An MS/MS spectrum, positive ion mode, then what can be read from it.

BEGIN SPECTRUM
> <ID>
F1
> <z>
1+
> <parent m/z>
188.0919
99.0445 ... 100 C5H7O2+
90.0554 ... 16 C3H8NO2+
170.1173 ... 15
71.0499 ... 11 C4H7O+
102.0554 ... 9 C4H8NO2+
165.0335 ... 8
145.0341 ... 7
100.0478 ... 5
97.1016 ... 5 C7H13+
135.0806 ... 5
125.0963 ... 5
107.0858 ... 4
170.0813 ... 4
59.0500 ... 4
144.1021 ... 3
164.9834 ... 3
142.1229 ... 3
81.0704 ... 3
67.0549 ... 3
83.0863 ... 3
147.0231 ... 3
188.0904 ... 3 C8H14NO4+ precursor
123.0805 ... 3
153.0915 ... 3
84.9602 ... 3
END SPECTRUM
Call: Likely formula C8H13NO4 ([M+H]+, ion C8H14NO4+). (p = 0.84). Observed at 1.6 min.

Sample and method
Study organism: Water
Run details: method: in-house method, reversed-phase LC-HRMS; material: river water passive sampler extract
Tags: Network
